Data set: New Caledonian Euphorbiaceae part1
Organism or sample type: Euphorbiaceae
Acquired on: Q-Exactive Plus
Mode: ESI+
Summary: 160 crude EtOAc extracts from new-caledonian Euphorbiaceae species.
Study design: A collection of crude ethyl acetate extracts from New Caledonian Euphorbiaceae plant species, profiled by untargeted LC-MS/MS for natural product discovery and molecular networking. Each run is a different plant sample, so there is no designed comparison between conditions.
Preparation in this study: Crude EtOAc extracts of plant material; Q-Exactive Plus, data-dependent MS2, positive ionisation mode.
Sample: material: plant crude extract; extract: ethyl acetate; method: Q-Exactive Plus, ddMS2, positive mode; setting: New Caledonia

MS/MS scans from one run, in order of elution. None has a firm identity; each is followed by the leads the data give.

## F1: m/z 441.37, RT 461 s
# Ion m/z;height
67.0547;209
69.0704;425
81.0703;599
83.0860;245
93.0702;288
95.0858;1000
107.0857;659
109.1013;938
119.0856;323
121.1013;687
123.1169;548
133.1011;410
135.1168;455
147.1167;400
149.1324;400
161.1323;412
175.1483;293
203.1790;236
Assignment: Low-mass fragments fit 161.1323 C12H17+, 149.1324 C11H17+, 119.0856 C9H11+, 109.1013 C8H13+, 107.0857 C8H11+, 95.0858 C7H11+, 93.0702 C7H9+, 83.0860 C6H11+, 81.0703 C6H9+, 69.0704 C5H9+, 67.0547 C5H7+.

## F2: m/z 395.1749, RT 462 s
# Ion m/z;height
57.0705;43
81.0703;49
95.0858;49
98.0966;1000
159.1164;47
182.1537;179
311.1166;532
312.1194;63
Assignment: Low-mass fragments fit 98.0966 C6H12N+.

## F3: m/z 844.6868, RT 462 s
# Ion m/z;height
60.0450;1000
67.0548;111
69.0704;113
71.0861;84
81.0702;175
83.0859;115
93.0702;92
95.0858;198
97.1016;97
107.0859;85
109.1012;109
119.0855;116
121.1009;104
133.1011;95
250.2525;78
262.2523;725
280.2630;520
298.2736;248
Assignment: Low-mass fragments fit 119.0855 C9H11+, 109.1012 C8H13+, 107.0859 C8H11+, 97.1016 C7H13+, 95.0858 C7H11+, 93.0702 C7H9+, 83.0859 C6H11+, 81.0702 C6H9+, 71.0861 C5H11+, 69.0704 C5H9+, 67.0548 C5H7+, 60.0450 C2H6NO+.

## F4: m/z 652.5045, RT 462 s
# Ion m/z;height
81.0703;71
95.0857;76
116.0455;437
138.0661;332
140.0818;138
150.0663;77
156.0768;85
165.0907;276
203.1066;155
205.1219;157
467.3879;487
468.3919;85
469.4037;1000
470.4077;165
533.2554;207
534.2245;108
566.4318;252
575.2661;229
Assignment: Low-mass fragments fit 156.0768 C6H10N3O2+, 140.0818 C6H10N3O+, 138.0661 C6H8N3O+, 95.0857 C7H11+, 81.0703 C6H9+.

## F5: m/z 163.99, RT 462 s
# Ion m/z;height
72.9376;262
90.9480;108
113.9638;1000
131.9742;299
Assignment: Likely inorganic or metal-containing ion.

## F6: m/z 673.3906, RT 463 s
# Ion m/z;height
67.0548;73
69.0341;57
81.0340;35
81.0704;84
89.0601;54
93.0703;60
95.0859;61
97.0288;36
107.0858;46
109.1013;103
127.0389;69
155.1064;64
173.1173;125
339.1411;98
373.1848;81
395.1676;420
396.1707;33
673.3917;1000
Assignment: Low-mass fragments fit 173.1173 C9H17O3+, 127.0389 C6H7O3+, 109.1013 C8H13+, 107.0858 C8H11+, 97.0288 C5H5O2+, 95.0859 C7H11+, 93.0703 C7H9+, 89.0601 C4H9O2+, 81.0704 C6H9+, 81.0340 C5H5O+, 69.0341 C4H5O+, 67.0548 C5H7+.

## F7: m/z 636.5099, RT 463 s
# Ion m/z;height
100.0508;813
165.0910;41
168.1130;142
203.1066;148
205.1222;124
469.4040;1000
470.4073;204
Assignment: Low-mass fragments fit 168.1130 C8H14N3O+, 100.0508 C3H6N3O+.

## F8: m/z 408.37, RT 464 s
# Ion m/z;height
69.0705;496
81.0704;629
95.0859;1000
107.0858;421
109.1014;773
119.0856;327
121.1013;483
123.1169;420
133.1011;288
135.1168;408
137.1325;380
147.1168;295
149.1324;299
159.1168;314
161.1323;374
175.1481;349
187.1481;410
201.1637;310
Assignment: Best ion formula, uncertain: C30H47+. What was isolated is the M+1 isotope of that ion.

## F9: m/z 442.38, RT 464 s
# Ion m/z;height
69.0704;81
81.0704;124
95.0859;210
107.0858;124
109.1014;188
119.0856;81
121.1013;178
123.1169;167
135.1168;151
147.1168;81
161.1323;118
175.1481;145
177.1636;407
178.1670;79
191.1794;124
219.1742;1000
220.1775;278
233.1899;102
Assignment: Low-mass fragments fit 161.1323 C12H17+, 119.0856 C9H11+, 109.1014 C8H13+, 107.0858 C8H11+, 95.0859 C7H11+, 81.0704 C6H9+, 69.0704 C5H9+.

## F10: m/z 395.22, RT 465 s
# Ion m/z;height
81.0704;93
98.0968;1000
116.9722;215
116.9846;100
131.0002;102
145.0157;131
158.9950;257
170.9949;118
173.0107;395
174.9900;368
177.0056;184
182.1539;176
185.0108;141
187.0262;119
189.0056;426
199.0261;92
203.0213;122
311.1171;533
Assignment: Low-mass fragments fit 98.0968 C6H12N+, 81.0704 C6H9+.

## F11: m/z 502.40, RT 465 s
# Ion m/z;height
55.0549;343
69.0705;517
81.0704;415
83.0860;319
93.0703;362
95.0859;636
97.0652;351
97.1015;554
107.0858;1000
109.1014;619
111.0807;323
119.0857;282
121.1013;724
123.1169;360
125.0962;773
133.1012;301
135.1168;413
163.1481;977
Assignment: Low-mass fragments fit 163.1481 C12H19+, 125.0962 C8H13O+, 119.0857 C9H11+, 111.0807 C7H11O+, 109.1014 C8H13+, 107.0858 C8H11+, 97.1015 C7H13+, 97.0652 C6H9O+, 95.0859 C7H11+, 93.0703 C7H9+, 83.0860 C6H11+, 81.0704 C6H9+, 69.0705 C5H9+.

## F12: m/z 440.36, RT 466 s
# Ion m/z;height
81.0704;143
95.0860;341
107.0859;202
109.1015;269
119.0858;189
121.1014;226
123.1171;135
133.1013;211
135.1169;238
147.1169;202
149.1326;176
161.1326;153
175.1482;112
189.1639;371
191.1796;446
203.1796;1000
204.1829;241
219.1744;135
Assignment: Best ion formula, uncertain: C30H47O2+. What was isolated is the M+1 isotope of that ion.

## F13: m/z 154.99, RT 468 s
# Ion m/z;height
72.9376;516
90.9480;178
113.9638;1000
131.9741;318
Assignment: Likely inorganic or metal-containing ion.

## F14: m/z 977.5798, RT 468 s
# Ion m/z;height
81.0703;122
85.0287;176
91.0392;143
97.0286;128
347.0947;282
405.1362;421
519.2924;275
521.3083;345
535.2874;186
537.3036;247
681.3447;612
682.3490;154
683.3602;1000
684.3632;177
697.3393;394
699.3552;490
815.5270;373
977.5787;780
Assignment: Low-mass fragments fit 97.0286 C5H5O2+, 91.0392 C3H7O3+, 85.0287 C4H5O2+, 81.0703 C6H9+.

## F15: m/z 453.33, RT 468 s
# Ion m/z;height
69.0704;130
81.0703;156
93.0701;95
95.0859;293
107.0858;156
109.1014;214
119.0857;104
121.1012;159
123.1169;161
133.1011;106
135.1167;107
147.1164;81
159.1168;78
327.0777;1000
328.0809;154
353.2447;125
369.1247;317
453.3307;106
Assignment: Low-mass fragments fit 159.1168 C12H15+, 119.0857 C9H11+, 109.1014 C8H13+, 107.0858 C8H11+, 95.0859 C7H11+, 93.0701 C7H9+, 81.0703 C6H9+, 69.0704 C5H9+.

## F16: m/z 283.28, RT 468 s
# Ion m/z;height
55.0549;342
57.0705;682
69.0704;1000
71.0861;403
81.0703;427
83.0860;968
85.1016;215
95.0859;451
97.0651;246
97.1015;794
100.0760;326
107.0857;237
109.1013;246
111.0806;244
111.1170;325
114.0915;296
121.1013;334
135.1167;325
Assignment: Low-mass fragments fit 83.0860 C6H11+, 81.0703 C6H9+, 71.0861 C5H11+, 69.0704 C5H9+, 57.0705 C4H9+, 55.0549 C4H7+.

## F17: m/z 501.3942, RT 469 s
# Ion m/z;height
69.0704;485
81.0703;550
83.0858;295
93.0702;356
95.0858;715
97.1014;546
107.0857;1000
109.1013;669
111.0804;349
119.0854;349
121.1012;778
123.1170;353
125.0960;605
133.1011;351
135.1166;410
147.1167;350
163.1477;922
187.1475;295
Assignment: Low-mass fragments fit 125.0960 C8H13O+, 119.0854 C9H11+, 111.0804 C7H11O+, 109.1013 C8H13+, 107.0857 C8H11+, 97.1014 C7H13+, 95.0858 C7H11+, 93.0702 C7H9+, 83.0858 C6H11+, 81.0703 C6H9+, 69.0704 C5H9+.

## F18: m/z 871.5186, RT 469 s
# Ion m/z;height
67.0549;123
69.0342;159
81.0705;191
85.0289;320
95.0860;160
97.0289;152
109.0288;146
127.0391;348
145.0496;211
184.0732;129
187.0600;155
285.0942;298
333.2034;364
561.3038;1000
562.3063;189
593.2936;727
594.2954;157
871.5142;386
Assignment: Low-mass fragments fit 145.0496 C6H9O4+, 127.0391 C6H7O3+, 109.0288 C6H5O2+, 97.0289 C5H5O2+, 95.0860 C7H11+, 85.0289 C4H5O2+, 81.0705 C6H9+, 69.0342 C4H5O+, 67.0549 C5H7+.

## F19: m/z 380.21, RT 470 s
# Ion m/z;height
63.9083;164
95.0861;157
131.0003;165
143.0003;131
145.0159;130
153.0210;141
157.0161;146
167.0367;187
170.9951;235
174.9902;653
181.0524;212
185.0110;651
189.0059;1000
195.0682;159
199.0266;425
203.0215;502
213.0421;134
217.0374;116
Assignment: Likely metal adduct ion.

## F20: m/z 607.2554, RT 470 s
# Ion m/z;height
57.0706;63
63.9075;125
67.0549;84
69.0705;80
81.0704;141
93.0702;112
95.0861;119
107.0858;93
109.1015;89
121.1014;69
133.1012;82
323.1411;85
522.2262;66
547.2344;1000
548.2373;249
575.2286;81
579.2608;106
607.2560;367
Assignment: Low-mass fragments fit 109.1015 C8H13+, 107.0858 C8H11+, 95.0861 C7H11+, 93.0702 C7H9+, 81.0704 C6H9+, 69.0705 C5H9+, 67.0549 C5H7+.

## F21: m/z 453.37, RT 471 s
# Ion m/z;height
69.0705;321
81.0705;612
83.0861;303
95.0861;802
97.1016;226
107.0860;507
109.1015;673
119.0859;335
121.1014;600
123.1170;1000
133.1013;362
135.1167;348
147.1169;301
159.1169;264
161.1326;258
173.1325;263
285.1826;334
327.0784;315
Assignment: Low-mass fragments fit 173.1325 C13H17+, 161.1326 C12H17+, 159.1169 C12H15+, 119.0859 C9H11+, 109.1015 C8H13+, 107.0860 C8H11+, 97.1016 C7H13+, 95.0861 C7H11+, 83.0861 C6H11+, 81.0705 C6H9+, 69.0705 C5H9+.

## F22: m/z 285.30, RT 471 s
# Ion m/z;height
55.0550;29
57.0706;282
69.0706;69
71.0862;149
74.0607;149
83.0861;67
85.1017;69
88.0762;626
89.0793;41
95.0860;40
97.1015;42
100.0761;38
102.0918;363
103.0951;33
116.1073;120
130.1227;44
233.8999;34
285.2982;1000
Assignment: Low-mass fragments fit 85.1017 C6H13+, 83.0861 C6H11+, 74.0607 C3H8NO+, 71.0862 C5H11+, 69.0706 C5H9+.

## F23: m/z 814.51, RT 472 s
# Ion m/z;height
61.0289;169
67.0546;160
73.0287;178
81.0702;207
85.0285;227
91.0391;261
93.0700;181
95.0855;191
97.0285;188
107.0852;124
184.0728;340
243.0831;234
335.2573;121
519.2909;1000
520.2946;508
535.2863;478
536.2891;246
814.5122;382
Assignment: Low-mass fragments fit 107.0852 C8H11+, 97.0285 C5H5O2+, 95.0855 C7H11+, 93.0700 C7H9+, 91.0391 C3H7O3+, 85.0285 C4H5O2+, 81.0702 C6H9+, 73.0287 C3H5O2+, 67.0546 C5H7+, 61.0289 C2H5O2+.

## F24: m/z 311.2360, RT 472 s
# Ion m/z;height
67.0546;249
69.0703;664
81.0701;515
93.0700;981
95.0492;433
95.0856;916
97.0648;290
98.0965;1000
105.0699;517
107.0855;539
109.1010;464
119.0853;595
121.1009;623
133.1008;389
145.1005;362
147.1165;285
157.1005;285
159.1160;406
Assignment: Low-mass fragments fit 119.0853 C9H11+, 109.1010 C8H13+, 107.0855 C8H11+, 105.0699 C8H9+, 98.0965 C6H12N+, 97.0648 C6H9O+, 95.0856 C7H11+, 95.0492 C6H7O+, 93.0700 C7H9+, 81.0701 C6H9+, 69.0703 C5H9+, 67.0546 C5H7+.

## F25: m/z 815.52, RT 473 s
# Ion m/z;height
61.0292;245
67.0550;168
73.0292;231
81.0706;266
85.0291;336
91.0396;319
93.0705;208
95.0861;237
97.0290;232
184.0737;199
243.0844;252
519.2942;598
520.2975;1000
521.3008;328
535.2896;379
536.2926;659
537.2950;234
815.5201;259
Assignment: Best ion formula, uncertain: C45H74NaO11+. What was isolated is the M+2 isotope of that ion.
